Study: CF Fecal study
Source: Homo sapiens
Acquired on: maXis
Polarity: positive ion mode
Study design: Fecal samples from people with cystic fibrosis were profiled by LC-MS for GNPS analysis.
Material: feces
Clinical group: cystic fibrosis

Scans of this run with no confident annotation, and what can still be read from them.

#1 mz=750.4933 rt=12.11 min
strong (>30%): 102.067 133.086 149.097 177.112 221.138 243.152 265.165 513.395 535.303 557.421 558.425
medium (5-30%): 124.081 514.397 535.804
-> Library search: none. No confident formula. Fragments with one fitting formula: 149.097 C10H13O+, 133.086 C6H13O3+.

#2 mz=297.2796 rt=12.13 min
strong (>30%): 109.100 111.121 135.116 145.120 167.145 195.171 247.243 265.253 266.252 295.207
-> Likely the lipid FA 18:1 methyl ester (C19H36O2, [M+H]+).

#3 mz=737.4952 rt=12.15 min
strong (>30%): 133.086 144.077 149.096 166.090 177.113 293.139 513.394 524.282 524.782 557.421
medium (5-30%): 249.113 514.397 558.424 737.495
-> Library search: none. No confident formula. Fragments with one fitting formula: 149.096 C10H13O+, 133.086 C6H13O3+.

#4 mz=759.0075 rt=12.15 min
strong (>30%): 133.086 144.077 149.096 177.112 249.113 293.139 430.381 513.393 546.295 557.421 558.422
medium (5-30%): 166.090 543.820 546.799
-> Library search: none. No confident formula. Fragments with one fitting formula: 149.096 C10H13O+, 133.086 C6H13O3+.

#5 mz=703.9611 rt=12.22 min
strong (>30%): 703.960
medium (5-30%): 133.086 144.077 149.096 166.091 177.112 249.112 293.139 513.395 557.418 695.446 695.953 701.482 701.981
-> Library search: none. No confident formula. Fragments with one fitting formula: 149.096 C10H13O+, 133.086 C6H13O3+.

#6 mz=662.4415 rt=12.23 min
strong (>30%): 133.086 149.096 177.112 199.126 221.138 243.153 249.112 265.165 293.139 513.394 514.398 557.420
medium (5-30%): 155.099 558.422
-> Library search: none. No confident formula. Fragments with one fitting formula: 149.096 C10H13O+.

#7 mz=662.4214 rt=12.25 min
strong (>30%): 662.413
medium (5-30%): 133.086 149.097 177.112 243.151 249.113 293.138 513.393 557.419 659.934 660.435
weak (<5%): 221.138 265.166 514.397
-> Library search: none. No confident formula. Fragments with one fitting formula: 149.097 C10H13O+, 133.086 C6H13O3+.

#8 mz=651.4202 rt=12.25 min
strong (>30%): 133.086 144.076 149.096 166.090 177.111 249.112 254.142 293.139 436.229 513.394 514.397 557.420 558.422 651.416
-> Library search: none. No confident formula. Fragments with one fitting formula: 149.096 C10H13O+, 144.076 C5H10N3O2+, 133.086 C6H13O3+.

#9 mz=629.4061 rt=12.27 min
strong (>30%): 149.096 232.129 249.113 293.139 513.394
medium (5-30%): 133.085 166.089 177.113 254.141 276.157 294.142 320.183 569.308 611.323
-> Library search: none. No confident formula. Fragments with one fitting formula: 149.096 C10H13O+.

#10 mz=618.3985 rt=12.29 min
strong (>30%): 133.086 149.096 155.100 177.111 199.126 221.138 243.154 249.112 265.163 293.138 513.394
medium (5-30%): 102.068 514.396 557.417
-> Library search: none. No confident formula. Fragments with one fitting formula: 133.086 C6H13O3+.

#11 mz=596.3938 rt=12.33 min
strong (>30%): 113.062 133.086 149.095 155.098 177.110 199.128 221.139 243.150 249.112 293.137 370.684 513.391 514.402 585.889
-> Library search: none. No confident formula.

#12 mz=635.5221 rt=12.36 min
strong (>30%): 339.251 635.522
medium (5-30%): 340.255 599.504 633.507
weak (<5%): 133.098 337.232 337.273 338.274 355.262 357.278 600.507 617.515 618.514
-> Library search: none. No confident formula.

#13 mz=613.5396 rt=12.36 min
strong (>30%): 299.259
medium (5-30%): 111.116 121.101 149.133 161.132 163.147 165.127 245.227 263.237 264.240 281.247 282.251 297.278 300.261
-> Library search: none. Ranked ion formulas (unconfirmed): C37H73O6+ (74% of fragment height). Top candidate: [M+H]+ of C37H72O6. If C37H73O6+: peaks explained: 299.259 C18H35O3+, 297.278 C19H37O2+, 281.247 C18H33O2+, 263.237 C18H31O+, 245.227 C18H29+, 165.127 C11H17O+, 161.132 C12H17+, 149.133 C11H17+, 121.101 C9H13+, 111.116 C8H15+.

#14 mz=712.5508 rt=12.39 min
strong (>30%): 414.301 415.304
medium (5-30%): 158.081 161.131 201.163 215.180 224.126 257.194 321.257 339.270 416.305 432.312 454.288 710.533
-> [M+H]+ of C44H73NO6; a weak lead is CCCCCC=CCC=CCCCCCCCC(=O)OC1CCC2(C)C(CCC3C2CC(O)C2(C)C(C(C)CCC(=O)NCC(=O)O)CCC32)C1 or something close to it. Class: Steroids and steroid derivatives.
Peak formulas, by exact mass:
- 158.081 C7H12NO3+
- 201.163 C15H21+
- 215.180 C16H23+
- 321.257 C24H33+
- 339.270 C24H35O+
- 414.301 C26H40NO3+
- 432.312 C26H42NO4+
Chance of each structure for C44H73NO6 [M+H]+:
- CCCCCC=CCC=CCCCCCCCC(=O)OC1CCC2(C)C(CCC3C2CC(O)C2(C)C(C(C)CCC(=O)NCC(=O)O)CCC32)C1 34%
- none of these 66%

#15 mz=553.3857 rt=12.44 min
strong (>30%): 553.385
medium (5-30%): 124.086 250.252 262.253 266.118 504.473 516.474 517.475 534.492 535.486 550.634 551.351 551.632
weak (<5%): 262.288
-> The ion is C33H54NaO5+. Another ion of the same compound would help confirm this.

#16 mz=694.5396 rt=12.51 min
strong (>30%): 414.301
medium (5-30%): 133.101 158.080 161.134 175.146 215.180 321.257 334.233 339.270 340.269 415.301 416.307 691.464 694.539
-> Best ion formula, uncertain: C44H72NO5+. This scan alone may not settle the call.
Peak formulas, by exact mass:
- 133.101 C10H13+
- 158.080 C7H12NO3+
- 215.180 C16H23+
- 321.257 C24H33+
- 339.270 C24H35O+
- 414.301 C26H40NO3+
- 694.539 C44H72NO5+ precursor

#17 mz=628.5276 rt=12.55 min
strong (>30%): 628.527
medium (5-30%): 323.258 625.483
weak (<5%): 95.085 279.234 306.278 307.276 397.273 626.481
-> The ion is C38H71NNaO4+. Another ion of the same compound would help confirm this.

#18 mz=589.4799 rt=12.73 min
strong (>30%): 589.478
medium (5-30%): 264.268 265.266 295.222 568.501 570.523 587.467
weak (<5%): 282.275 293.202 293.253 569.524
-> Best ion formula, uncertain: C32H65N2O7+.

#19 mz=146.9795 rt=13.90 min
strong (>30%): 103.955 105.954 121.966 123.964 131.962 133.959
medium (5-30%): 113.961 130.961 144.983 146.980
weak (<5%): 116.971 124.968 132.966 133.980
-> Reads as inorganic or metal-containing ion.
